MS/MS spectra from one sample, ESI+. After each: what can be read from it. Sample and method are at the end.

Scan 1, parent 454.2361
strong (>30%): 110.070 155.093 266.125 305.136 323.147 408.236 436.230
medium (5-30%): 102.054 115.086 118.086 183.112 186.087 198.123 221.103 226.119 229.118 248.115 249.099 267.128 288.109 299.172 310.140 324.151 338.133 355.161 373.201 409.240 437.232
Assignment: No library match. Formula: undetermined. Low-mass fragments fit 118.086 C5H12NO2+, 115.086 C5H11N2O+, 102.054 C4H8NO2+. Retention time: 3.1 min.

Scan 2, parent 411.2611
strong (>30%): 153.101 [C8H13N2O+] 169.133 [C9H17N2O+] 181.097 [C9H13N2O2+] 197.127 [C10H17N2O2+] 215.138 [C10H19N2O3+] 298.175 [C14H24N3O4+]
medium (5-30%): 98.094 112.110 141.137 [C8H17N2+] 154.104 170.136 216.141 299.177
weak (<5%): 113.070 127.086 139.121 [C8H15N2+] 182.098 183.149 195.149 198.130 199.106 [C9H15N2O3+] 229.156 241.155 255.137 280.163 340.224 365.258 411.260 [precursor]
Assignment: C20H35N4O5+; most likely C20H34N4O5 as [M+H]+. No structure assigned. Confidence 0.87. Retention time: 3.1 min.

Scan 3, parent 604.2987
strong (>30%): 136.075 [C8H10NO+] 169.133 [C9H17N2O+] 197.128 [C10H17N2O2+] 227.102 [C10H15N2O4+] 233.128 [C13H17N2O2+] 261.123 [C14H17N2O3+] 326.171 360.192 489.234 [C24H33N4O7+] 604.298 [precursor]
medium (5-30%): 116.069 [C5H10NO2+] 170.137 198.130 201.123 [C9H17N2O3+] 228.106 229.118 [C10H17N2O4+] 234.131 245.113 [C10H17N2O5+] 262.125 327.174 342.180 [C19H24N3O3+] 361.196 441.234 442.238 461.241 462.242 490.238
weak (<5%): 298.176 [C14H24N3O4+]
Assignment: Likely beta-casochemotide-1, CC(C)C(NC(=O)C1CCCN1C(=O)C(N)Cc1ccc(O)cc1)C(=O)NC(CCC(=O)O)C(=O)N1CCCC1C(=O)O or a close isomer (C29H41N5O9, [M+H]+). Confidence 0.74. Retention time: 3.1 min.
Chance of each structure for C29H41N5O9 [M+H]+: beta-casochemotide-1, CC(C)C(NC(=O)C1CCCN1C(=O)C(N)Cc1ccc(O)cc1)C(=O)NC(CCC(=O)O)C(=O)N1CCCC1C(=O)O, p=0.74; none of these, p=0.26

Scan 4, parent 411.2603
strong (>30%): 153.101 [C8H13N2O+] 169.133 [C9H17N2O+] 181.096 [C9H13N2O2+] 197.128 [C10H17N2O2+] 215.138 [C10H19N2O3+] 298.177
medium (5-30%): 112.110 [C7H14N+] 141.137 [C8H17N2+] 154.105 216.143 299.179
weak (<5%): 98.093 110.070 [C5H8N3+] 113.071 [C5H9N2O+] 170.136 182.099 183.148 198.129 199.106 212.143 241.156 252.171 255.135 267.111 280.165 328.163 340.225 411.260 [precursor]
Assignment: C20H35N4O5+; most likely C20H34N4O5 as [M+H]+. No structure assigned. Confidence 0.87. Retention time: 3.2 min.

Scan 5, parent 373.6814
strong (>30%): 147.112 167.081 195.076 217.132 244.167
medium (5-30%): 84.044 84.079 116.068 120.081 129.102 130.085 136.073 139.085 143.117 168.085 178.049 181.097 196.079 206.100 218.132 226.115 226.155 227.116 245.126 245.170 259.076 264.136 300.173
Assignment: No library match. Formula: undetermined. Low-mass fragments fit 120.081 C8H10N+, 84.079 C5H10N+, 84.044 C4H6NO+. Retention time: 3.2 min.

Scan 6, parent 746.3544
strong (>30%): 217.133 [C13H17N2O+] 226.117 [C10H16N3O3+] 244.165 [C11H22N3O3+] 315.166 575.283 682.354 743.405 746.357 [precursor]
medium (5-30%): 129.100 218.113 218.136 226.156 [C16H20N+] 233.127 [C13H17N2O2+] 244.129 245.128 [C14H17N2O2+] 245.168 259.074 261.122 [C14H17N2O3+] 268.165 [C13H22N3O3+] 284.126 314.176 316.170 475.201 488.286 497.282 576.286 683.359 744.401
Assignment: C35H52N7O9S+; most likely C35H51N7O9S as [M+H]+. No structure assigned. Confidence 0.88. Retention time: 3.3 min.
Chance of each structure for C35H51N7O9S [M+H]+: CS(=O)CCC(NC(=O)C1CCC(=O)N1)C(=O)N1CCCC1C(=O)NC(Cc1ccccc1)C(=O)N1CCCC1C(=O)NC(CCCCN)C(=O)O (in silico), p=0.12; none of these, p=0.88

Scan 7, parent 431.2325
strong (>30%): 247.111 [C10H19N2O3S+]
medium (5-30%): 86.095 [C5H12N+] 129.100 130.047 157.133 [C8H17N2O+] 173.127 [C8H17N2O2+] 201.118 217.121 [C14H17O2+] 229.155 [C11H21N2O3+] 248.115 249.111 [C14H17O4+]
weak (<5%): 84.080 104.050 110.073 127.086 143.117 150.059 167.081 171.112 [C8H15N2O2+] 183.149 185.161 197.127 [C10H17N2O2+] 215.139 217.081 [C8H13N2O5+] 226.120 244.127 244.165 245.120
Assignment: Tentatively CSCCC(NC(=O)C1CCCN1C(=O)C(CC(C)C)NC(=O)C(C)N)C(=O)O or a related isomer (C19H34N4O5S, [M+H]+). Confidence 0.50. Retention time: 3.3 min.
Chance of each structure for C19H34N4O5S [M+H]+: CCC(C)C(NC(=O)C(C)N)C(=O)N1CCCC1C(=O)NC(CCSC)C(=O)O, p=0.18; CSCCC(NC(=O)C1CCCN1C(=O)C(CC(C)C)NC(=O)C(C)N)C(=O)O, p=0.08; none of these, p=0.74

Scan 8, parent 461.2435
strong (>30%): 157.096 [C7H13N2O2+] 183.149 [C10H19N2O+] 229.155 [C11H21N2O3+]
medium (5-30%): 101.070 [C4H9N2O+] 110.070 [C5H8N3+] 113.070 [C5H9N2O+] 120.079 [C8H10N+] 158.099 183.111 [C9H15N2O2+] 184.153 201.121 [C9H17N2O3+] 205.099 211.144 [C11H19N2O2+] 217.133 [C13H17N2O+] 219.130 230.157 245.128 266.124 316.186 [C14H26N3O5+] 363.176
weak (<5%): 104.050 129.101 [C6H13N2O+] 136.075 [C8H10NO+] 155.088 244.164 [C11H22N3O3+] 263.137 [C14H19N2O3+] 278.148 358.211 [C20H28N3O3+]
Assignment: C20H37N4O6S+; most likely C20H36N4O6S as [M+H]+. No structure assigned. This scan alone may not settle the call. Confidence 0.92. Retention time: 3.4 min.
Chance of each structure for C20H36N4O6S [M+H]+: CCC(C)C(NC(=O)C1CCCN1C(=O)C(CCSC)NC(=O)C(N)C(C)O)C(=O)O (in silico), p=0.11; CSCCC(NC(=O)C(N)C(C)O)C(=O)N1CCCC1C(=O)NC(CC(C)C)C(=O)O (in silico), p=0.05; none of these, p=0.84

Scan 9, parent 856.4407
strong (>30%): 284.125 397.210 643.332 644.335 856.443 [precursor]
medium (5-30%): 155.081 [C7H11N2O2+] 186.123 [C8H16N3O2+] 214.119 285.127 369.215 398.213 468.285 496.278 497.239 497.279 610.321 645.338 709.388
weak (<5%): 247.129 256.131 300.157 311.172 370.217 582.328 593.297 611.323 625.322 710.393
Assignment: C37H62N9O14+; most likely C37H61N9O14 as [M+H]+. No structure assigned. Likely class: Carboxylic acids and derivatives. Confidence 0.85. Retention time: 3.5 min.
Chance of each structure for C37H61N9O14 [M+H]+: CCC(C)C(NC(=O)C(CCC(=O)O)NC(=O)CNC(=O)C1CCCN1C(=O)C(NC(=O)C(N)CC(N)=O)C(C)C)C(=O)NC(C(=O)NC(CCC(=O)O)C(=O)O)C(C)C (in silico), p=0.07; CC(C)CC(NC(=O)C(CCC(=O)O)NC(=O)CNC(=O)C1CCCN1C(=O)C(NC(=O)C(N)CC(N)=O)C(C)C)C(=O)NC(C(=O)NC(CCC(=O)O)C(=O)O)C(C)C (in silico), p=0.04; none of these, p=0.89

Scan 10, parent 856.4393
strong (>30%): 284.124 397.207 643.328 644.332
medium (5-30%): 186.122 [C8H16N3O2+] 230.113 285.127 369.212 398.211 468.280 496.276 497.235 497.276 610.319 645.334 709.386 856.438 [precursor]
weak (<5%): 155.080 [C7H11N2O2+] 214.118 [C9H16N3O3+] 229.154 [C11H21N2O3+] 247.129 256.129 300.155 370.217 593.297 611.317 625.317 710.387
Assignment: C37H62N9O14+; most likely C37H61N9O14 as [M+H]+. No structure assigned. Confidence 0.85. Retention time: 3.5 min.
Chance of each structure for C37H61N9O14 [M+H]+: CCC(C)C(NC(=O)C(CCC(=O)O)NC(=O)CNC(=O)C1CCCN1C(=O)C(NC(=O)C(N)CC(N)=O)C(C)C)C(=O)NC(C(=O)NC(CCC(=O)O)C(=O)O)C(C)C (in silico), p=0.07; CC(C)CC(NC(=O)C(CCC(=O)O)NC(=O)CNC(=O)C1CCCN1C(=O)C(NC(=O)C(N)CC(N)=O)C(C)C)C(=O)NC(C(=O)NC(CCC(=O)O)C(=O)O)C(C)C (in silico), p=0.04; none of these, p=0.89

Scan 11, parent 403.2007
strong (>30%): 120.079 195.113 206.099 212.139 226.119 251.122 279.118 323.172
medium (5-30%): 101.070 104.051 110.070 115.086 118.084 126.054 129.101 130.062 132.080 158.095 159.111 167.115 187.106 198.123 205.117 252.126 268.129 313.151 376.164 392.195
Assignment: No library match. Formula: undetermined. Low-mass fragments fit 132.080 C9H10N+, 115.086 C5H11N2O+, 101.070 C4H9N2O+. Retention time: 3.7 min.

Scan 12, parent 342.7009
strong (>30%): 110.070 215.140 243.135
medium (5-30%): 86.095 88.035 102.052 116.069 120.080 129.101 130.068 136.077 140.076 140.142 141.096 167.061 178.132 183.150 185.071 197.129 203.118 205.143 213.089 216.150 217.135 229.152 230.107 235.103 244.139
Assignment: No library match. Formula: undetermined. Low-mass fragments fit 140.142 C9H18N+, 116.069 C5H10NO2+, 86.095 C5H12N+. Retention time: 3.7 min.

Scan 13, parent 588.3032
strong (>30%): 169.133 [C9H17N2O+] 197.127 [C10H17N2O2+] 263.140 326.171
medium (5-30%): 120.079 [C8H10N+] 166.086 [C9H12NO2+] 170.135 181.096 [C9H13N2O2+] 183.148 [C10H19N2O+] 198.131 209.091 [C10H13N2O3+] 211.143 [C11H19N2O2+] 235.153 264.143 327.173 374.170 [C19H24N3O5+] 392.182 588.302 [precursor]
weak (<5%): 122.070 [C6H8N3+] 199.106 210.095 227.102 229.119 229.154 298.176 308.160 423.221 473.284
Assignment: Likely CC(C)C(NC(=O)C1CCCN1)C(=O)NC(CCC(=O)O)C(=O)N1CCCC1C(=O)NC(Cc1ccccc1)C(=O)O or a close isomer (C29H41N5O8, [M+H]+). Confidence 0.79. Retention time: 3.8 min.
Chance of each structure for C29H41N5O8 [M+H]+: CC(C)C(NC(=O)C1CCCN1)C(=O)NC(CCC(=O)O)C(=O)N1CCCC1C(=O)NC(Cc1ccccc1)C(=O)O, p=0.79; none of these, p=0.21

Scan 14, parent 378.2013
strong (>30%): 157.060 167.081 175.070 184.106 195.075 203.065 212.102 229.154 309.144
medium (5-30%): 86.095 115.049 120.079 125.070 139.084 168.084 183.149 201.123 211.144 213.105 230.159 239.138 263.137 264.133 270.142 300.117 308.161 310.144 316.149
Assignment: Likely magnesium adduct ion: MgC18H30N2O5+. Confidence 0.60. Retention time: 3.8 min.

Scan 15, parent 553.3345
strong (>30%): 229.154 [C11H21N2O3+] 326.207
medium (5-30%): 200.139 [C9H18N3O2+] 228.134 [C10H18N3O3+] 230.157 327.210
weak (<5%): 86.094 110.069 126.053 141.101 155.117 167.116 183.112 [C9H15N2O2+] 195.112 [C10H15N2O2+] 201.141 269.159 325.188 328.213
Assignment: Tentatively CCC(C)C(NC(=O)C(N)CC(N)=O)C(=O)N1CCCC1C(=O)N1CCCC1C(=O)NC(CC(C)C)C(=O)O or a related isomer (C26H44N6O7, [M+H]+). Confidence 0.52. Retention time: 3.8 min.
Chance of each structure for C26H44N6O7 [M+H]+: CCC(C)C(NC(=O)C(N)CC(N)=O)C(=O)N1CCCC1C(=O)N1CCCC1C(=O)NC(CC(C)C)C(=O)O, p=0.30; CCC(C)C(NC(=O)C1CCCN1C(=O)C1CCCN1C(=O)C(NC(=O)C(N)CC(N)=O)C(C)CC)C(=O)O (in silico), p=0.10; none of these, p=0.60

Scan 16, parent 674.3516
strong (>30%): 217.132 [C13H17N2O+] 226.117 [C10H16N3O3+] 245.127 [C14H17N2O2+] 430.228 527.279 674.348 [precursor]
medium (5-30%): 120.079 [C8H10N+] 195.113 [C10H15N2O2+] 198.122 [C9H16N3O2+] 218.135 246.130 313.149 315.164 323.169 333.174 [C13H25N4O6+] 342.180 [C19H24N3O3+] 410.200 431.230 470.238 528.281 529.280 557.270
weak (<5%): 227.119 412.217 [C18H30N5O6+] 413.199 428.213 442.242 471.239
Assignment: Likely CC(C)C(NC(=O)C(CO)NC(=O)C(CCC(N)=O)NC(=O)C1CCCN1C(=O)C1CCCN1C(=O)C(N)Cc1ccccc1)C(=O)O or a close isomer (C32H47N7O9, [M+H]+). Confidence 0.74. Retention time: 3.9 min.
Chance of each structure for C32H47N7O9 [M+H]+: CC(C)C(NC(=O)C(CO)NC(=O)C(CCC(N)=O)NC(=O)C1CCCN1C(=O)C1CCCN1C(=O)C(N)Cc1ccccc1)C(=O)O, p=0.74; none of these, p=0.26

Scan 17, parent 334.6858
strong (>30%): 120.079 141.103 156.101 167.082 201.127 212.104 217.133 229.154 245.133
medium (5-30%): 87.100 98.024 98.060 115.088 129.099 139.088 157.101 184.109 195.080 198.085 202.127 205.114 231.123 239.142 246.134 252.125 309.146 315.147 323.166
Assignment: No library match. Formula: undetermined. Low-mass fragments fit 98.024 C4H4NO2+. Retention time: 3.9 min.

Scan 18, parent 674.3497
strong (>30%): 217.132 [C13H17N2O+] 226.118 [C10H16N3O3+] 245.128 [C14H17N2O2+] 430.229 527.281 674.349 [precursor]
medium (5-30%): 120.080 [C8H10N+] 198.123 [C9H16N3O2+] 218.136 246.131 313.150 315.166 323.170 410.202 413.205 [C23H29N2O5+] 428.215 431.231 470.239 528.283 529.281 557.270
weak (<5%): 126.053 195.112 [C10H15N2O2+] 227.120 333.175 [C13H25N4O6+] 342.180 [C19H24N3O3+] 412.218 442.243
Assignment: Likely CC(C)C(NC(=O)C(CO)NC(=O)C(CCC(N)=O)NC(=O)C1CCCN1C(=O)C1CCCN1C(=O)C(N)Cc1ccccc1)C(=O)O or a close isomer (C32H47N7O9, [M+H]+). Confidence 0.74. Retention time: 3.9 min.
Chance of each structure for C32H47N7O9 [M+H]+: CC(C)C(NC(=O)C(CO)NC(=O)C(CCC(N)=O)NC(=O)C1CCCN1C(=O)C1CCCN1C(=O)C(N)Cc1ccccc1)C(=O)O, p=0.74; none of these, p=0.26

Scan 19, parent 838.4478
strong (>30%): 337.222 365.217 594.322 838.442 [precursor]
medium (5-30%): 155.080 [C7H11N2O2+] 183.148 [C10H19N2O+] 217.133 [C13H17N2O+] 230.113 245.127 [C14H17N2O2+] 252.133 [C12H18N3O3+] 338.225 366.220 399.201 440.249 577.297 581.342 595.325 596.328 609.337 610.340 741.390 [C36H53N8O9+ loss of C5H7NO]
weak (<5%): 231.116 462.270 484.291 497.268 512.285 742.394 821.419
Assignment: Tentatively CCC(C)C(NC(=O)C1CCCN1C(=O)CNC(=O)C1CCCN1C(=O)C(Cc1ccccc1)NC(=O)C1CCCN1)C(=O)N1CCCC1C(=O)NC(CC(N)=O)C(=O)O or a related isomer (C41H59N9O10, [M+H]+). Confidence 0.52. Retention time: 4.1 min.
Chance of each structure for C41H59N9O10 [M+H]+: CCC(C)C(NC(=O)C1CCCN1C(=O)CNC(=O)C1CCCN1C(=O)C(Cc1ccccc1)NC(=O)C1CCCN1)C(=O)N1CCCC1C(=O)NC(CC(N)=O)C(=O)O, p=0.52; CC(C)CC(NC(=O)C1CCCN1C(=O)CNC(=O)C1CCCN1C(=O)C(Cc1ccccc1)NC(=O)C1CCCN1)C(=O)N1CCCC1C(=O)NC(CC(N)=O)C(=O)O (in silico), p=0.05; none of these, p=0.43

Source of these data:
Organism or sample type: Staphylococcus aureus
Instrument: impact
This injection: strain: D592; method: positive polarity, MS2; medium: CA-MHB; time: 2.25 h
Dataset: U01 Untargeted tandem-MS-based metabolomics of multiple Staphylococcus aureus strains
